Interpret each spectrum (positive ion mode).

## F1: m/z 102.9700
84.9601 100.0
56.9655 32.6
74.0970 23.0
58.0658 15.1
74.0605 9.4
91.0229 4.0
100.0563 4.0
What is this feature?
Reads as inorganic or metal-containing ion. This scan alone may not settle the call. Retention 241 s.

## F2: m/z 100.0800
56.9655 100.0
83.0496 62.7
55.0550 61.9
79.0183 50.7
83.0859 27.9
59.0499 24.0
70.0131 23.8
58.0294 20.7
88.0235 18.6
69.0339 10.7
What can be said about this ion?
Unknown. Retention 242 s.

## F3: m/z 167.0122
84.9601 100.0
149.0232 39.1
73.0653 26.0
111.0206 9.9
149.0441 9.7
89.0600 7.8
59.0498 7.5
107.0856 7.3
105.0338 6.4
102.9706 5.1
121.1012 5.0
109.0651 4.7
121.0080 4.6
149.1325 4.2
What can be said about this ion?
Low-mass fragments fit 59.0498 C3H7O+. Retention 242 s.

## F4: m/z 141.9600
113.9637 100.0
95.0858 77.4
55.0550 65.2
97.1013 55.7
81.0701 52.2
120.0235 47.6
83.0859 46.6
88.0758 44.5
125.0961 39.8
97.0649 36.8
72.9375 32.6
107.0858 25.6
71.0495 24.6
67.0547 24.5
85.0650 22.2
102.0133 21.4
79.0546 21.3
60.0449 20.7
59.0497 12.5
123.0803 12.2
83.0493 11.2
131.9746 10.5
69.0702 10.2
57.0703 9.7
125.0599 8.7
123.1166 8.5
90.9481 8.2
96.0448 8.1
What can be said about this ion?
Unassigned. Retention 245 s.

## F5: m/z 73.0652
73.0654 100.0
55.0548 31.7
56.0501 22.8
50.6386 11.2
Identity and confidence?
Ion C4H9O+, likely [M+H]+ of C4H8O; structure open. Retention 245 s.

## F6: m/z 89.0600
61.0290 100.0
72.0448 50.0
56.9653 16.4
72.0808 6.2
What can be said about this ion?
[M+H]+ of C4H8O2; a weak lead is Ethyl acetate, CCOC(C)=O or something close to it. Retention 246 s.
Structure candidates for C4H8O2 [M+H]+, most likely first: Ethyl acetate, CCOC(C)=O 42%; none of these 58%
Peak formulas, by exact mass: 61.0290 = C2H5O2+ (C2H4 lost)

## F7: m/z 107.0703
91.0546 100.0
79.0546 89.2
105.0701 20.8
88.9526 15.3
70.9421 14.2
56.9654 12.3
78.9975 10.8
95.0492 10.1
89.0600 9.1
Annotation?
Ion formula C4H11O3+; adduct and structure open. This scan alone may not settle the call. Some main peaks are unassigned, so the spectrum may be mixed. Retention 247 s.

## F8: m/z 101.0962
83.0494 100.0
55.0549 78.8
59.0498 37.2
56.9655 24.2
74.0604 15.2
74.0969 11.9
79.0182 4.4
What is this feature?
Ion formula C6H13O+; adduct and structure open. This scan alone may not settle the call. Retention 248 s.

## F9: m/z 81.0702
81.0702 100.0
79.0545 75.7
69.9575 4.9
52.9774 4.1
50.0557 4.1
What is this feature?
Ion formula C6H9+; adduct and structure open. This scan alone may not settle the call. Retention 248 s.

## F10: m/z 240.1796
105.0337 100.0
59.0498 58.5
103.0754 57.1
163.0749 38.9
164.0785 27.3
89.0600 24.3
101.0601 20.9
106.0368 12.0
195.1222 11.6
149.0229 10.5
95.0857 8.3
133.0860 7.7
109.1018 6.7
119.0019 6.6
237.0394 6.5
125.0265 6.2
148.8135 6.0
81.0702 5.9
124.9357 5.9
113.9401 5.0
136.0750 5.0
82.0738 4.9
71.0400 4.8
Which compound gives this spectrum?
Ion formula C10H26NO5+; adduct and structure open. Retention 250 s.

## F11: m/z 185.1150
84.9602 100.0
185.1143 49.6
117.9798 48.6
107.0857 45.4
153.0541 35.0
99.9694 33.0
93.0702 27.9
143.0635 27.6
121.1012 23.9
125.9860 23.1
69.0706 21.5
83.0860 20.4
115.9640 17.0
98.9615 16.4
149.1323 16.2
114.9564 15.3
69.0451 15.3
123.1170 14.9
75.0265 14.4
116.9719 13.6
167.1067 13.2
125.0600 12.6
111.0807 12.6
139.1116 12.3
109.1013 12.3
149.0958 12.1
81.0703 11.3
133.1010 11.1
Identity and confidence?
Ion formula C10H17O3+; adduct and structure open. This ion alone may not settle the call. Some main peaks are unassigned, so the spectrum may be mixed. Retention 251 s.

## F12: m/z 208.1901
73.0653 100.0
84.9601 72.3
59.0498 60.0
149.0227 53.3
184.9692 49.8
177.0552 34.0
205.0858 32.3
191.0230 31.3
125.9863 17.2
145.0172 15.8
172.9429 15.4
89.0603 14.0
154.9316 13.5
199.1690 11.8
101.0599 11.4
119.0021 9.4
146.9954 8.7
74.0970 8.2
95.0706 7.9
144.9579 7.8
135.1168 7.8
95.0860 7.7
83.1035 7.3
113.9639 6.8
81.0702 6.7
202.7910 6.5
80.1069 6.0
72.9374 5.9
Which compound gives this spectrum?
Ion C10H26NO3+, likely [M+NH4]+ of C10H22O3; structure open. Some main peaks are unassigned, so the spectrum may be mixed. Retention 251 s.

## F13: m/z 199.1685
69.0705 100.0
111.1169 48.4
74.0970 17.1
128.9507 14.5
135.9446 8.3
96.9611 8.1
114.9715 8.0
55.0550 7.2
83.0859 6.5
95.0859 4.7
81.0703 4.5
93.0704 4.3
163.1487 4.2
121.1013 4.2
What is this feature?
Ion C12H23O2+, likely [M+H]+ of C12H22O2; structure open. Retention 252 s.
Peak formulas, by exact mass: 55.0550 = C4H7+; 69.0705 = C5H9+; 81.0703 = C6H9+; 83.0859 = C6H11+; 93.0704 = C7H9+; 95.0859 = C7H11+; 111.1169 = C8H15+ (C4H8O2 lost); 121.1013 = C9H13+ (C3H10O2 lost); 163.1487 = C12H19+ (2 H2O lost)

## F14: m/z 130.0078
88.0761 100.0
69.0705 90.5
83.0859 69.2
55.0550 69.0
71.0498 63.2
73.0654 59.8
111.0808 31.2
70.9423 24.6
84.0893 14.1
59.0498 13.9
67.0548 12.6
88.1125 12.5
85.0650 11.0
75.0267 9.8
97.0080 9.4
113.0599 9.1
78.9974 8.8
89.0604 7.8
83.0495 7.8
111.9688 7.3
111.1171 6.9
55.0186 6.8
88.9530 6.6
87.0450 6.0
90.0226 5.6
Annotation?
Low-mass fragments fit 55.0186 C3H3O+. Retention 252 s.

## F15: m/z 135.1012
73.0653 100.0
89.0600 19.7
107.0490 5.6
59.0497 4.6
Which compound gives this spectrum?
[M+H]+ of C6H14O3, probably 2-(2-Ethoxyethoxy)ethanol, CCOCCOCCO. Class: Organooxygen compounds. Retention 253 s.
Structure candidates for C6H14O3 [M+H]+, most likely first: 2-(2-Ethoxyethoxy)ethanol, CCOCCOCCO 80%; none of these 20%
Peak formulas, by exact mass: 59.0497 = C3H7O+ (C3H8O2 lost); 73.0653 = C4H9O+ (*CCOCC); 89.0600 = C4H9O2+ (C2H6O lost)

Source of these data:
The study covers: Bacteria, Fungi
Instrument: Q Exactive Plus
Sample: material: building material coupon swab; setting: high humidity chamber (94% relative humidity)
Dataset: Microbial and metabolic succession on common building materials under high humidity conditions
Tags: metabolomics, built environment
